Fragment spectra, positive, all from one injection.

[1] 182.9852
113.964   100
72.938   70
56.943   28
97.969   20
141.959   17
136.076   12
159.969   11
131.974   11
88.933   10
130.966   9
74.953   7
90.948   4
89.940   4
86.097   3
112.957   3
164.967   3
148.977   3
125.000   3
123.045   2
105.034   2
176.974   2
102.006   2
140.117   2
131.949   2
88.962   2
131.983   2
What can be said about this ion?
Likely inorganic or metal-containing ion. Elutes at 1.0 min. CE 30.

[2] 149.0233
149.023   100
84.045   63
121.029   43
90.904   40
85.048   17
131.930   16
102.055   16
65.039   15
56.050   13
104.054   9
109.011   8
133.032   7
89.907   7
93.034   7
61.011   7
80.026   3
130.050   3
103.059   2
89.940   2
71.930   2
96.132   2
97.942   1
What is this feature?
Composition C8H5O3+; not identified further. Possibly formed in the source. Some main peaks are unassigned, so the spectrum may be mixed. Elutes at 1.0 min. CE 30.

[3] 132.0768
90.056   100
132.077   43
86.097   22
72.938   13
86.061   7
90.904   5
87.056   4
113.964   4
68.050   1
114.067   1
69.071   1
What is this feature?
[M+H]+ of C4H9N3O2, probably Creatine, CN(CC(=O)O)C(=N)N. Class: Carboxylic acids and derivatives. Elutes at 1.0 min. CE 30.
Ranked candidates for C4H9N3O2 [M+H]+: Creatine, CN(CC(=O)O)C(=N)N (87%) | none of these (13%)
Peaks: m/z 132.077 C4H10N3O2+ (precursor) | m/z 90.056 C3H8NO2+ loss of CH2N2 | m/z 87.056 C3H7N2O+ loss of CH3NO

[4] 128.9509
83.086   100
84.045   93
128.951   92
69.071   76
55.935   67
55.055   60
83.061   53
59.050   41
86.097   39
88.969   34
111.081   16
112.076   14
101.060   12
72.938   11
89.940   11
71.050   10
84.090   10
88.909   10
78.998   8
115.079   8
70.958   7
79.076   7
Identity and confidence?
Likely iron adduct ion: FeC2H3NO2+. This scan alone may not settle the call. Elutes at 0.9 min. CE 30.

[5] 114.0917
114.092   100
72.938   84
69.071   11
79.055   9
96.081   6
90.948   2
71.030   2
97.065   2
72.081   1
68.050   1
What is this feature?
Tentative composition C6H12NO+. The spectrum may be mixed. Elutes at 1.0 min. CE 30.

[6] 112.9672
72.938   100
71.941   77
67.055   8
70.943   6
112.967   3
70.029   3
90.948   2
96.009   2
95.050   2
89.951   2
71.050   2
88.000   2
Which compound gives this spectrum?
Likely inorganic or metal-containing ion. Elutes at 1.0 min. CE 30.

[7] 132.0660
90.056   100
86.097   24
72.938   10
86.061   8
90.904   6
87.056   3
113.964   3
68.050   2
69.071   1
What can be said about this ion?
Ion C5H10NO3+, likely [M+H]+ of C5H9NO3; structure open. Class: Carboxylic acids and derivatives. The spectrum may be mixed. Elutes at 1.0 min. CE 30.
Ranked candidates for C5H9NO3 [M+H]+: N-acetylalanine, CC(=O)NC(C)C(=O)O (19%) | 2-(1-hydroxyethenylamino)propanoic acid, C=C(O)NC(C)C(=O)O (14%) | 4-hydroxyproline, O=C(O)C1CC(O)CN1 (6%) | none of these (61%)
Peaks: m/z 90.056 C3H8NO2+ loss of C2H2O | m/z 86.061 C4H8NO+ loss of CH2O2

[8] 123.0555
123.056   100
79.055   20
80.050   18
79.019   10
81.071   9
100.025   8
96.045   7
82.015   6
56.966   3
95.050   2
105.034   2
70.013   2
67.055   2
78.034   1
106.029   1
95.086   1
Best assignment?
Nicotinamide, NC(=O)c1cccnc1; C6H6N2O, [M+H]+. No standard was run. Elutes at 1.0 min. CE 30.

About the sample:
Sample origin: Homo sapiens
Instrument: Thermo Q Exactive Orbitrap
Treatment: normoxia (control)
Material: cultured cells
Strain: T24 bladder cancer cell line
Method: positive mode, reversed phase
Time: 24 h
This injection: sample source: T24 cells
Data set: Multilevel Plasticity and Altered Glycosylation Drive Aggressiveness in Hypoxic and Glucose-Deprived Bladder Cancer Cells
